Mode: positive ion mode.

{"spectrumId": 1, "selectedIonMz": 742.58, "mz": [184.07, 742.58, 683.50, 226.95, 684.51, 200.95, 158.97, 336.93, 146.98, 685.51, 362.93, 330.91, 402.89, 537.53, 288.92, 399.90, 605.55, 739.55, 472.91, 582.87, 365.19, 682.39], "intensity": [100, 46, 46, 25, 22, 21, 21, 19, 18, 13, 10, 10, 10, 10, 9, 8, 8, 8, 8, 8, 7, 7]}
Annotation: A weak lead: PC O-34:3, C42H80NO7P, [M+H]+. Confidence 0.58. Retention time: 793 s.

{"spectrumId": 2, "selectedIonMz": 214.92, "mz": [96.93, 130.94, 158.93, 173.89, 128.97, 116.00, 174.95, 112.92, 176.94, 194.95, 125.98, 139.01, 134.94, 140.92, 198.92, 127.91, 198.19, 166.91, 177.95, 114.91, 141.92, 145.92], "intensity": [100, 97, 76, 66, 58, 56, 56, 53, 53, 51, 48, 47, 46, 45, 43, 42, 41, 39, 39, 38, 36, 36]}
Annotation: Likely inorganic or metal-containing ion. Confidence 0.65. Retention time: 796 s.

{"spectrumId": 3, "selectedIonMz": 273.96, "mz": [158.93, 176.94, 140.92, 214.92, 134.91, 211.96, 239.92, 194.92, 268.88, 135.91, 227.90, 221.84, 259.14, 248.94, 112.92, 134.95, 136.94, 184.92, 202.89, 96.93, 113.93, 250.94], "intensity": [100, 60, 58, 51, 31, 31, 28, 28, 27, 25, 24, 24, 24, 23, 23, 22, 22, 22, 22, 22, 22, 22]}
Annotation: Likely inorganic or metal-containing ion. Confidence 0.65. Retention time: 796 s.

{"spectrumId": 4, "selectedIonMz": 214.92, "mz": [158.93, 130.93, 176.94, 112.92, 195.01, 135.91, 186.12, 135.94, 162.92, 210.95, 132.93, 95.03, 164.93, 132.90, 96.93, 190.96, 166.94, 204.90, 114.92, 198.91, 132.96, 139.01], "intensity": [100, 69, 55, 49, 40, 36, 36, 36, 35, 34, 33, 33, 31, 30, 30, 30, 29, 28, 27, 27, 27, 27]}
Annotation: Likely inorganic or metal-containing ion. Confidence 0.65. Retention time: 797 s.

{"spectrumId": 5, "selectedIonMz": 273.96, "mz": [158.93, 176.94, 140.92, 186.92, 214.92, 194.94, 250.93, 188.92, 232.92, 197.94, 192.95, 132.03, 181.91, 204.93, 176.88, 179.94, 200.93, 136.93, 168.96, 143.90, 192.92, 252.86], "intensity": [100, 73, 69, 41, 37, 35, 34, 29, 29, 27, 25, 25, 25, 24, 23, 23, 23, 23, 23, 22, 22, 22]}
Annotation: Likely inorganic or metal-containing ion. Confidence 0.65. Retention time: 797 s.

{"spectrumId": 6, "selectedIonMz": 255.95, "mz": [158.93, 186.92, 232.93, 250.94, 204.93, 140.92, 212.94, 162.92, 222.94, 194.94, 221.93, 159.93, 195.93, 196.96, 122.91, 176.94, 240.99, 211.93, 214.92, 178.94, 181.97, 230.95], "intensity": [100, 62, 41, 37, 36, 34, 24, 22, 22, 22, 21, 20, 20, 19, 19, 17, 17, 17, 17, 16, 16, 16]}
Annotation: Likely inorganic or metal-containing ion. Confidence 0.65. Retention time: 800 s.

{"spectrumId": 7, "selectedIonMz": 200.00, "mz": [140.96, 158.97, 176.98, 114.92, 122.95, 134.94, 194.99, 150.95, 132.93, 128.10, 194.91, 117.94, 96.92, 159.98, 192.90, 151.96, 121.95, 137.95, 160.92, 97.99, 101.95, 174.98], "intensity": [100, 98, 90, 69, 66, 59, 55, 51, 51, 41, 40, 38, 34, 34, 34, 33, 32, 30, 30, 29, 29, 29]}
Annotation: Likely inorganic or metal-containing ion. Confidence 0.65. Retention time: 801 s.

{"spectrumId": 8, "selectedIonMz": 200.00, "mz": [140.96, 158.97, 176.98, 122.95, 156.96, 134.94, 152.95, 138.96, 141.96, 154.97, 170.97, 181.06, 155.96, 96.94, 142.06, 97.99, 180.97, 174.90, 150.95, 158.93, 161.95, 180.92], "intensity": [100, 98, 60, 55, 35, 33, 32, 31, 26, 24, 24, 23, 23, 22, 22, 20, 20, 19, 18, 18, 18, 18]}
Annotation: Likely inorganic or metal-containing ion. Confidence 0.65. Retention time: 804 s.

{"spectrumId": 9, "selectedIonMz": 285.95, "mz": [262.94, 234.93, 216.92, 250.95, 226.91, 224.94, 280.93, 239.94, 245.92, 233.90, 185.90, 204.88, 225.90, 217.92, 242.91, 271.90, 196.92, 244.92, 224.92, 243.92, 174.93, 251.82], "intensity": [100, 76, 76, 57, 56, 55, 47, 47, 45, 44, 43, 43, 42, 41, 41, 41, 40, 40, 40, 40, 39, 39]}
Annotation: Likely inorganic or metal-containing ion. Confidence 0.65. Retention time: 804 s.

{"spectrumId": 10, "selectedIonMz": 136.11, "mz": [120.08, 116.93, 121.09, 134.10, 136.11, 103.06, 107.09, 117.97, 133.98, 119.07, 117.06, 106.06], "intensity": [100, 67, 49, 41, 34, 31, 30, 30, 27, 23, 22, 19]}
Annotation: Composition C9H14N+; not identified further. This scan alone may not settle the call. Retention time: 805 s.

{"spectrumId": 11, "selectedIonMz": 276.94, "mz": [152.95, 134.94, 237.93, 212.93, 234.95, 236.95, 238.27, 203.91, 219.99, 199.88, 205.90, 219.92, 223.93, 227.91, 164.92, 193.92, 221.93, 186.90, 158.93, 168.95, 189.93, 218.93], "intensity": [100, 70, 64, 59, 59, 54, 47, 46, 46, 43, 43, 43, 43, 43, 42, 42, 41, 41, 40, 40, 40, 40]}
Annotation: Likely inorganic or metal-containing ion. Confidence 0.65. Retention time: 807 s.

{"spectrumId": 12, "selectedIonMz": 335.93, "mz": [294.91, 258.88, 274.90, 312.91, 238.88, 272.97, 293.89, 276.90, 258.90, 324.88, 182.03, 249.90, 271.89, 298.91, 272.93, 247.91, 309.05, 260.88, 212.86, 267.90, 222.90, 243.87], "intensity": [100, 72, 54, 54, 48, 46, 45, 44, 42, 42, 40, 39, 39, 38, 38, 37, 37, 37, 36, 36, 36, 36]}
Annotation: Likely inorganic or metal-containing ion. Confidence 0.65. Retention time: 807 s.

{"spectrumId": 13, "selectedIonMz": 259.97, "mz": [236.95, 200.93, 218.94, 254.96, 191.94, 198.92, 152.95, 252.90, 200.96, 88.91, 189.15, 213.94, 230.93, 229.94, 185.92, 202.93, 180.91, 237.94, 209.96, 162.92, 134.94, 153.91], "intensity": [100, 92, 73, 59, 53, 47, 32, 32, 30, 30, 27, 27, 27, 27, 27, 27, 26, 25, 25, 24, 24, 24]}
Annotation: Likely inorganic or metal-containing ion. Confidence 0.65. Retention time: 807 s.

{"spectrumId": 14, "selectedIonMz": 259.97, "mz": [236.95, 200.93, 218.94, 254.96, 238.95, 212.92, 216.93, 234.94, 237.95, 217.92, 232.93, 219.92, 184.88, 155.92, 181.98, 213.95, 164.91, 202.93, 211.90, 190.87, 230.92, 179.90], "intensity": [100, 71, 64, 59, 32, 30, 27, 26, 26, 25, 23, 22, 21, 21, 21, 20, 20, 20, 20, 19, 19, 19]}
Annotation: Likely inorganic or metal-containing ion. Confidence 0.65. Retention time: 809 s.

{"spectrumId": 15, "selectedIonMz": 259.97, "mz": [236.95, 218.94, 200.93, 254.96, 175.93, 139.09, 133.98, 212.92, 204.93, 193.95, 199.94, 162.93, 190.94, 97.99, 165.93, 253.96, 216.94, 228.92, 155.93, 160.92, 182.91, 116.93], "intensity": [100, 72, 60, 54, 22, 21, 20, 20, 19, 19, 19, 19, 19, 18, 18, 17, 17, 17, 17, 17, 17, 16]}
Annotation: Likely inorganic or metal-containing ion. Confidence 0.65. Retention time: 810 s.

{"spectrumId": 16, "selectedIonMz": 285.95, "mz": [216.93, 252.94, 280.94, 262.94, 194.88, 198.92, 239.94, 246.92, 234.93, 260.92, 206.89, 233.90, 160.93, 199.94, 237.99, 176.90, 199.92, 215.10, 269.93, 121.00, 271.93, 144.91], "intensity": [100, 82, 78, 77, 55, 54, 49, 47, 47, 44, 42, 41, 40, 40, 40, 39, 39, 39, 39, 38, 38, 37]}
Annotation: Likely inorganic or metal-containing ion. Confidence 0.65. Retention time: 810 s.

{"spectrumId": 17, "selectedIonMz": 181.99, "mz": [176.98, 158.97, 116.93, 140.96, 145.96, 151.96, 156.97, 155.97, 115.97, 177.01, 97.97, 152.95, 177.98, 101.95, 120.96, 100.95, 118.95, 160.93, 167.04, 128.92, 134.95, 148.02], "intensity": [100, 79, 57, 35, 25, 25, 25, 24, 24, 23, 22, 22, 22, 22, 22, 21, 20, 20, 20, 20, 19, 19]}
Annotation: Likely inorganic or metal-containing ion. Confidence 0.65. Retention time: 811 s.

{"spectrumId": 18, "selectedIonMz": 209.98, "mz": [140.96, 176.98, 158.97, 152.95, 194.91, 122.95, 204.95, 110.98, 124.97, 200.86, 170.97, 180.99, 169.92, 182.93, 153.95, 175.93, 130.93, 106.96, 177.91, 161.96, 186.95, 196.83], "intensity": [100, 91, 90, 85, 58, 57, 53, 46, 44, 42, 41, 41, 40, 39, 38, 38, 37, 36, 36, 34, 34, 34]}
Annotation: Likely inorganic or metal-containing ion. Confidence 0.65. Retention time: 813 s.

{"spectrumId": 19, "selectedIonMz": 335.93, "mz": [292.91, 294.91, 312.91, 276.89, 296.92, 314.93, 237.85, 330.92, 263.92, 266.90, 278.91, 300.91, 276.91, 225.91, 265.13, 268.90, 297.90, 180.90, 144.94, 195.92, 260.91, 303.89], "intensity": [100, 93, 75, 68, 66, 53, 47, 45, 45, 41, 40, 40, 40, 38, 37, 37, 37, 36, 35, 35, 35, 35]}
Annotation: Likely inorganic or metal-containing ion. Confidence 0.65. Retention time: 813 s.

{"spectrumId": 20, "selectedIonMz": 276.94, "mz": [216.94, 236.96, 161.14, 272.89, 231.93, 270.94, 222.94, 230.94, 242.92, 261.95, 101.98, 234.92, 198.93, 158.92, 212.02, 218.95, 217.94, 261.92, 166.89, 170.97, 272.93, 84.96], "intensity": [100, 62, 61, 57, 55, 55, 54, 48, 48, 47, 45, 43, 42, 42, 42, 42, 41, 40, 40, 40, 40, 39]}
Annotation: Likely inorganic or metal-containing ion. Confidence 0.65. Retention time: 814 s.

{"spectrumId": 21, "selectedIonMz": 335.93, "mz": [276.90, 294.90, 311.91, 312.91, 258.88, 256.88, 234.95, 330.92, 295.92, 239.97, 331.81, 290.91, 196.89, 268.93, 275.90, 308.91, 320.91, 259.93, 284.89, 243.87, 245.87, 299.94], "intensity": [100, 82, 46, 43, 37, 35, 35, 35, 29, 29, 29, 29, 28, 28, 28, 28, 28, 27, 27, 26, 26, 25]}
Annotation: Likely inorganic or metal-containing ion. Confidence 0.65. Retention time: 814 s.

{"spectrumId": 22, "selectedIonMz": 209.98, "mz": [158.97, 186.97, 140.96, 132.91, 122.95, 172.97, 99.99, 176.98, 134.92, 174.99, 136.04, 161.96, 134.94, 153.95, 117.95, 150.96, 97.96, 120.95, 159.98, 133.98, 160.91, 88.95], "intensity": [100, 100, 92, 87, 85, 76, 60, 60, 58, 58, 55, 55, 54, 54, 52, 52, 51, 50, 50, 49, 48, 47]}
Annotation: Likely inorganic or metal-containing ion. Confidence 0.65. Retention time: 817 s.

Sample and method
Sample origin: Homo sapiens
Acquired on: maXis
Run details: clinical group: cystic fibrosis; method: maXis qTOF, positive mode; material: sputum; extract: ethyl acetate then methanol
Dataset: 4y longitudinal
MassIVE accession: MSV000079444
